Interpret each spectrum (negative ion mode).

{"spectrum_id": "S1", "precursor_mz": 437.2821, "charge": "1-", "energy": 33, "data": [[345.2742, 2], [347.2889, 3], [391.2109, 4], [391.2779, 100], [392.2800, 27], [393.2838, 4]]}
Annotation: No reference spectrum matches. Candidate ion formulas, none certain: C20H41N2O8-, score 0.25. Neutral losses: CH2O2 to 391.2779. It comes off at 7.9 min.

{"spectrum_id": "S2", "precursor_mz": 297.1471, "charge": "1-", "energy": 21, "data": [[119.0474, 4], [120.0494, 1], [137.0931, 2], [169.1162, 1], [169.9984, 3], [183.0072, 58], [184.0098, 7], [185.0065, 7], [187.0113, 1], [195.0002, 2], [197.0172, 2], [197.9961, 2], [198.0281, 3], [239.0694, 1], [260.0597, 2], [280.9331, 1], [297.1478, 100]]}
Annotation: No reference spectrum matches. Candidate ion formulas, none certain: C19H21O3-, score 0.23. It comes off at 8.0 min.

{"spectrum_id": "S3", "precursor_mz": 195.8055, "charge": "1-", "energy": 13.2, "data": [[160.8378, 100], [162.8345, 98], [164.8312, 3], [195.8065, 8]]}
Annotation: Reads as inorganic or metal-containing ion. It comes off at 8.0 min.

{"spectrum_id": "S4", "precursor_mz": 391.2785, "charge": "1-", "energy": 29, "data": [[234.1824, 1], [243.1667, 1], [311.2368, 1], [313.2486, 1, "C17H33N2O3- loss of C2H6O3"], [317.2487, 1], [327.2621, 5, "C18H35N2O3- loss of CH2O2 + H2O"], [328.2405, 1], [328.2690, 2], [329.2364, 1], [330.2755, 1], [343.2582, 3, "C18H35N2O4- loss of CH4O2"], [345.2735, 10, "C18H37N2O4- loss of CH2O2"], [346.2793, 1], [347.2912, 5], [348.2580, 1], [348.2943, 1], [349.2871, 1], [351.9966, 1], [355.2305, 1], [355.2553, 2, "C19H35N2O4- loss of 2 H2O"], [373.2668, 1, "C19H37N2O5- loss of H2O"], [391.2791, 100, "precursor"]]}
Annotation: Tentative composition C19H39N2O6-. It comes off at 8.1 min.

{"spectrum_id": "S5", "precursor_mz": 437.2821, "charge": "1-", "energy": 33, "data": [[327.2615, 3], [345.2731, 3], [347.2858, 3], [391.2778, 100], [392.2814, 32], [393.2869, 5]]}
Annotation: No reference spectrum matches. Candidate ion formulas, none certain: C24H41N2O3S-, score 0.32. Neutral losses: CH2O2 to 391.2778. It comes off at 8.1 min.

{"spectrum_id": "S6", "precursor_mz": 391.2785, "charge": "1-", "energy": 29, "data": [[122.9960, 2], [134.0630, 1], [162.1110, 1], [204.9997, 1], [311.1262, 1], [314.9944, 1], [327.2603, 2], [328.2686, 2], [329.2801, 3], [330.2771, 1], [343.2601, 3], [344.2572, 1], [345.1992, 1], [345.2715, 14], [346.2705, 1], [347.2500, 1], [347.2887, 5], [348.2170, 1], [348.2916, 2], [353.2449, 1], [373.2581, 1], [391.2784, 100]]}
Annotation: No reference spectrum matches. Candidate ion formulas, none certain: C19H39N2O6-, score 0.67. Under C19H39N2O6-: main product ions: 347.2887 C18H39N2O4-, 345.2715 C18H37N2O4-, 329.2801 C18H37N2O3-. Neutral losses: CO2 to 347.2887, CH2O2 to 345.2715. It comes off at 8.3 min.

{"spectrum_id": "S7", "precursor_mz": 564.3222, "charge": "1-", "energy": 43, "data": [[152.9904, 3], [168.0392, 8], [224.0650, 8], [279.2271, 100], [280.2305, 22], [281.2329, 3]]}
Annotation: Tentative composition C27H51NO9P-. It comes off at 8.4 min.

{"spectrum_id": "S8", "precursor_mz": 297.1471, "charge": "1-", "energy": 21, "data": [[119.0476, 3], [169.9951, 4], [178.9854, 1], [182.9722, 2], [183.0070, 49], [183.9973, 3], [184.0127, 10], [184.9834, 2], [185.0034, 2], [197.0227, 1], [198.0227, 4], [211.0373, 3, "C13H7O3- loss of C6H14"], [226.0644, 2], [233.1877, 5], [268.1050, 1], [276.9583, 1], [297.1464, 100, "precursor"]]}
Annotation: Composition C19H21O3-; not identified further. This scan alone may not settle the call. It comes off at 8.4 min.

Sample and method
Sample origin: Homo sapiens
Acquired on: Agilent 6550 QTOF
Study design: Case-control metabolomics of follicular fluid from women undergoing IVF, comparing women with unexplained infertility to controls whose male partners had abnormal semen parameters. Samples were analysed by HILIC and reversed-phase LC-MS/MS in positive and negative modes.
This injection: material: follicular fluid; method: RPLC negative mode; sample source: Follicular fluid; fertility status: Control
Data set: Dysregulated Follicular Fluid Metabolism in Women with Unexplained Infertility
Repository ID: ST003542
